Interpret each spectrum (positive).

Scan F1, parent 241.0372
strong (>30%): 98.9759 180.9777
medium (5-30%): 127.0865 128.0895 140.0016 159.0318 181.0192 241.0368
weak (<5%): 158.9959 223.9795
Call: Likely metal adduct ion. (p = 0.53). Retention 13.1 min.

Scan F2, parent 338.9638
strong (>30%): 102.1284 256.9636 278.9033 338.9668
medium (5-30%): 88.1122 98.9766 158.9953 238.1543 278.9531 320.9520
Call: Precursor loses H2O to 320.9520. Low-mass fragments fit 102.1284 C6H16N+, 88.1122 C5H14N+. Retention 14.3 min.

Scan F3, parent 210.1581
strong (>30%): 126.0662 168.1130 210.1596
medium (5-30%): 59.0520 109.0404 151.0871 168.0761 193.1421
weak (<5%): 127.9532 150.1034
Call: Likely formula C11H19N3O ([M+H]+, ion C11H20N3O+). (p = 0.78). Retention 16.1 min.
Annotated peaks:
- 109.0404 = C5H5N2O+
- 126.0662 = C5H8N3O+ (loss of C6H12)
- 151.0871 = C8H11N2O+ (loss of C3H9N)
- 168.1130 = C8H14N3O+ (loss of C3H6)
- 210.1596 = precursor

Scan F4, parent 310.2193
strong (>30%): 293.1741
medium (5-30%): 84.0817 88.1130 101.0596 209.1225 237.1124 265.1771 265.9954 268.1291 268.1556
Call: Low-mass fragments fit 84.0817 C5H10N+. Retention 16.6 min.

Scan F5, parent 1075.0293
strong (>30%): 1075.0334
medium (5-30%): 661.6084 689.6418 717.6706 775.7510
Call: Ion formula probably C69H136NO6+. Retention 12.8 min.
Annotated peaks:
- 661.6084 = C43H81O4+
- 689.6418 = C45H85O4+
- 717.6706 = C47H89O4+
- 775.7510 = C51H99O4+
- 1075.0334 = precursor

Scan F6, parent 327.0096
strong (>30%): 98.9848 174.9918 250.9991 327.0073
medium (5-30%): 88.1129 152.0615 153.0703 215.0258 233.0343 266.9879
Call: Likely formula C9H18Cl3O4P ([M+H]+, ion C9H19Cl3O4P+). Retention 14.5 min.

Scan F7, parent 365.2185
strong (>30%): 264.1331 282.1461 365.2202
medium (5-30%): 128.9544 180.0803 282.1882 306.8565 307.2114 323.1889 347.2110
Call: Unknown. Retention 17.8 min.

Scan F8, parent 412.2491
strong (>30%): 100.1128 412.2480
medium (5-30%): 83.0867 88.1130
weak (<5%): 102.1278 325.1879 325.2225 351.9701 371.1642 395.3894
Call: Tentative formulas, best first: C25H34NO4+ (score 0.41, explains 50%). Low-mass fragments fit 100.1128 C6H14N+, 88.1130 C5H14N+. Retention 14.4 min.

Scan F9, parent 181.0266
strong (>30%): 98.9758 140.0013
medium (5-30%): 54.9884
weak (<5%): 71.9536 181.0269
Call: Probably not a sample metabolite as such: calcium adduct ion, CaC6H9N2O2+. (p = 0.89). Retention 18.4 min.

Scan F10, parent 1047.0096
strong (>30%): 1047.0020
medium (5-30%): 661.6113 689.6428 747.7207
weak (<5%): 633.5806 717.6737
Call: Ion formula probably C67H132NO6+. Retention 12.3 min.
Annotated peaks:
- 633.5806 = C41H77O4+
- 661.6113 = C43H81O4+
- 689.6428 = C45H85O4+
- 717.6737 = C47H89O4+
- 747.7207 = C49H95O4+
- 1047.0020 = precursor

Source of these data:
Organism or sample type: Homo sapiens
Treatment: peak exercise
Clinical group: healthy control
Method: reversed-phase LC-MS, positive mode, QTOF
Material: plasma
Dataset: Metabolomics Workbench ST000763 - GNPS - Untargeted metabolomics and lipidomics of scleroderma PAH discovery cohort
